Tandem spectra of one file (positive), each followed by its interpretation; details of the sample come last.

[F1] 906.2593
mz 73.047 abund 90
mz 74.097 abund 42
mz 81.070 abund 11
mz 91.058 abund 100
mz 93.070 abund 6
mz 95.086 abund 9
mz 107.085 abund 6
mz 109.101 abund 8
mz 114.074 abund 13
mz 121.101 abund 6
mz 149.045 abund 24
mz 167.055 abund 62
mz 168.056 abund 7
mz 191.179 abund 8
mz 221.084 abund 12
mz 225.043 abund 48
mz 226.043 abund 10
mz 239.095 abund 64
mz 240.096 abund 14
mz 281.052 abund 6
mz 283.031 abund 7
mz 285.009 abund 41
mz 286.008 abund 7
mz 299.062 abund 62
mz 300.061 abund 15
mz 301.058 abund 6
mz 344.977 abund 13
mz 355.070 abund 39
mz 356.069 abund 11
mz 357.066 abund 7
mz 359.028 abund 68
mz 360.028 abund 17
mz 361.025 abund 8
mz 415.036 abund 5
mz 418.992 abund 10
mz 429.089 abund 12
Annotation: Reads as siloxane background ion. RT 677 s.

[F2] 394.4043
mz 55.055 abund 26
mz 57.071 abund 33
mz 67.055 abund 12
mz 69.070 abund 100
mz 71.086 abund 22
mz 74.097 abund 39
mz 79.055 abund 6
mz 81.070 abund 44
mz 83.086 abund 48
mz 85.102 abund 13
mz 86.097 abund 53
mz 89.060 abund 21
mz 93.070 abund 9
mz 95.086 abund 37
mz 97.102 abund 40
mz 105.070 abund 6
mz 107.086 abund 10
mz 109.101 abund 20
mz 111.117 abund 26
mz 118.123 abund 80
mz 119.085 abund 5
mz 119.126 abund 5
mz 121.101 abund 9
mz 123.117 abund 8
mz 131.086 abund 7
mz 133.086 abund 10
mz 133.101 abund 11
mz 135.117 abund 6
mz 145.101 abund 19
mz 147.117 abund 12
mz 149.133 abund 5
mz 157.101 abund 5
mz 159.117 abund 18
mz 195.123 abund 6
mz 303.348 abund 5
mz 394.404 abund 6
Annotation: Ion formula probably C26H52NO+. RT 677 s.
Peaks: 394.404 C26H52NO+ (precursor); 149.133 C11H17+; 119.085 C9H11+; 118.123 C6H16NO+; 111.117 C8H15+; 109.101 C8H13+; 107.086 C8H11+; 105.070 C8H9+; 97.102 C7H13+; 95.086 C7H11+; 93.070 C7H9+; 86.097 C5H12N+; 85.102 C6H13+; 83.086 C6H11+; 81.070 C6H9+; 79.055 C6H7+; 74.097 C4H12N+; 71.086 C5H11+; 69.070 C5H9+; 67.055 C5H7+; 57.071 C4H9+; 55.055 C4H7+

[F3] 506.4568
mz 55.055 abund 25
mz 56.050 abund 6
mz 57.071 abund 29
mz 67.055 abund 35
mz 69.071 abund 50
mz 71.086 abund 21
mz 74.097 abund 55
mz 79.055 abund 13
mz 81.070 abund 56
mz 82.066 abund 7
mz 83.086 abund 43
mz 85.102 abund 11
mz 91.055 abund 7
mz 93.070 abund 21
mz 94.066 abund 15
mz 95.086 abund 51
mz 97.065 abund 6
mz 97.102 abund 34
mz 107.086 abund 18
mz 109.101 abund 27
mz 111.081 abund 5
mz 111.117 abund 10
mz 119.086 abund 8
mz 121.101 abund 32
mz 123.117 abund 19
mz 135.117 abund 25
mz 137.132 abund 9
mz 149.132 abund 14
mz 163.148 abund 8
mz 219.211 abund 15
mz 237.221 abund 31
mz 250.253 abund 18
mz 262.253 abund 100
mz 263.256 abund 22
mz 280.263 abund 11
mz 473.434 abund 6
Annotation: Ion formula probably C32H60NO3+. RT 678 s.
Peaks: 280.263 C18H34NO+; 262.253 C18H32N+; 250.253 C17H32N+; 237.221 C16H29O+; 219.211 C16H27+; 163.148 C12H19+; 149.132 C11H17+; 137.132 C10H17+; 119.086 C9H11+; 111.117 C8H15+; 111.081 C7H11O+; 109.101 C8H13+; 107.086 C8H11+; 97.102 C7H13+; 97.065 C6H9O+; 95.086 C7H11+; 94.066 C6H8N+; 93.070 C7H9+; 91.055 C7H7+; 85.102 C6H13+; 83.086 C6H11+; 82.066 C5H8N+; 81.070 C6H9+; 79.055 C6H7+; 74.097 C4H12N+; 71.086 C5H11+; 69.071 C5H9+; 67.055 C5H7+; 57.071 C4H9+; 56.050 C3H6N+; 55.055 C4H7+

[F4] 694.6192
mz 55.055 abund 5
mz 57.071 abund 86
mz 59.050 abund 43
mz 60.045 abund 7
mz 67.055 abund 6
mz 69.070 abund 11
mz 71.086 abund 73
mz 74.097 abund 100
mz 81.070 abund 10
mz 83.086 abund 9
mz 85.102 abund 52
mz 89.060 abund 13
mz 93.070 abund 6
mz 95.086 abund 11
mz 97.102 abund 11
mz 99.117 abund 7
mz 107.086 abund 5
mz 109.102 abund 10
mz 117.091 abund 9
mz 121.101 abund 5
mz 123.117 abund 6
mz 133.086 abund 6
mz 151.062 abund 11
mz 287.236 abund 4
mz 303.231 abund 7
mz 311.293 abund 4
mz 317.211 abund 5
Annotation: Ion formula probably C39H84NO8+. Class: Organooxygen compounds. RT 678 s.
Peaks: 303.231 C20H31O2+; 117.091 C6H13O2+; 109.102 C8H13+; 107.086 C8H11+; 99.117 C7H15+; 97.102 C7H13+; 95.086 C7H11+; 93.070 C7H9+; 85.102 C6H13+; 83.086 C6H11+; 81.070 C6H9+; 71.086 C5H11+; 69.070 C5H9+; 67.055 C5H7+; 59.050 C3H7O+; 57.071 C4H9+; 55.055 C4H7+

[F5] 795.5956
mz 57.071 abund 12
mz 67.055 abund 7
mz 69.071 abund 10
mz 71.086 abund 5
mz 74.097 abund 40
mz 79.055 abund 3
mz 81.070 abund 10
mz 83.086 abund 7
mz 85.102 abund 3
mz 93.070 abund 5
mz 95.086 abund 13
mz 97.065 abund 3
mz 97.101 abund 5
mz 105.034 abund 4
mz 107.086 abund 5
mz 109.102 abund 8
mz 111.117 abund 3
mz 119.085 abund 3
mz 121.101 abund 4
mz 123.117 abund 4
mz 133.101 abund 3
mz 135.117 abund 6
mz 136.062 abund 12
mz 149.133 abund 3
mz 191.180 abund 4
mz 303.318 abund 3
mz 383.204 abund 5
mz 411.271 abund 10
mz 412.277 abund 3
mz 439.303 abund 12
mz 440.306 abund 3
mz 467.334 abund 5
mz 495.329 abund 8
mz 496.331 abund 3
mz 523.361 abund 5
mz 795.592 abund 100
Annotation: Low-mass fragments fit 149.133 C11H17+, 136.062 C5H6N5+, 119.085 C9H11+, 111.117 C8H15+, 109.102 C8H13+, 107.086 C8H11+, 97.101 C7H13+, 97.065 C6H9O+, 95.086 C7H11+, 93.070 C7H9+, 85.102 C6H13+, 83.086 C6H11+, 79.055 C6H7+, 74.097 C4H12N+, 71.086 C5H11+. No confident formula. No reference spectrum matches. RT 679 s.

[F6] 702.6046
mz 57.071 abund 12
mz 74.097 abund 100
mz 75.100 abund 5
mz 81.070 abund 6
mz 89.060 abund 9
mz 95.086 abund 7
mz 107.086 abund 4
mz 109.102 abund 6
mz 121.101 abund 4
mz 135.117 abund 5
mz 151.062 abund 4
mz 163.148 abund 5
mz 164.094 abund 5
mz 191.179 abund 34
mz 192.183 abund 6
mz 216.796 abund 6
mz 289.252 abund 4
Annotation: Ion formula probably C44H80NO5+. RT 680 s.
Peaks: 289.252 C20H33O+; 191.179 C14H23+; 163.148 C12H19+; 109.102 C8H13+; 107.086 C8H11+; 95.086 C7H11+; 81.070 C6H9+; 57.071 C4H9+

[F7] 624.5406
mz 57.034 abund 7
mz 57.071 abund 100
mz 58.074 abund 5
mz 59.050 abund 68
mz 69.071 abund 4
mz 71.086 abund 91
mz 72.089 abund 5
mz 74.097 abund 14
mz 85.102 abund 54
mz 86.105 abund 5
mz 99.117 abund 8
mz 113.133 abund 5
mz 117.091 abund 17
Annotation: Ion formula probably C34H74NO8+. RT 680 s.
Peaks: 117.091 C6H13O2+; 113.133 C8H17+; 99.117 C7H15+; 85.102 C6H13+; 71.086 C5H11+; 69.071 C5H9+; 59.050 C3H7O+; 57.071 C4H9+; 57.034 C3H5O+
Ranked candidates for C34H70O8 [M+NH4]+: CCCCCCCCCCCCCCCOCC(C)OCC(C)OCC(C)OCC(C)OCC(C)OCCOCCO, p=6%; CCCCCCCCCCCCCOCC(C)OCC(C)OCC(C)OCC(C)OCC(C)OCC(C)OCC(C)O (in silico), p=6%; CCCCCCCCCCCCCCCCOCC(C)OCC(C)OCC(C)OCC(C)OCCOCCOCCO (in silico), p=5%; not listed, p=83%

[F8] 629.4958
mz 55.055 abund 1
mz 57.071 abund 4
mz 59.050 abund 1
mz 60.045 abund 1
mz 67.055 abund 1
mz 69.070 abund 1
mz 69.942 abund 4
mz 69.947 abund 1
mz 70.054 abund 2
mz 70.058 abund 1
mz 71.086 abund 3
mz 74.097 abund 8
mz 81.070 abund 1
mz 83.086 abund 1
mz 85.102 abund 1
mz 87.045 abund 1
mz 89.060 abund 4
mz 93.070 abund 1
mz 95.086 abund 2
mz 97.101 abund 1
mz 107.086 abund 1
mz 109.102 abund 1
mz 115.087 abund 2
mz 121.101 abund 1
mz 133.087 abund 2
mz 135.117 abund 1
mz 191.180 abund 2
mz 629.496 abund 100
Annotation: Low-mass fragments fit 115.087 C5H11N2O+, 107.086 C8H11+, 97.101 C7H13+, 95.086 C7H11+, 93.070 C7H9+, 89.060 C4H9O2+, 87.045 C4H7O2+, 85.102 C6H13+, 83.086 C6H11+, 81.070 C6H9+, 67.055 C5H7+. No confident formula. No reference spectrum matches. RT 680 s.

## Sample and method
Source given for the study: environmental samples
MS platform: Q Exactive HF
Preparation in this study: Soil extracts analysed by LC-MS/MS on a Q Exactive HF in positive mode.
Material: forest soil
Method: positive mode LC-MS/MS, Q Exactive HF
Setting: forest
Project: Tuebingen Forest Soil Meta-Metabolome
Keywords: Soil, Meta-Metabolome
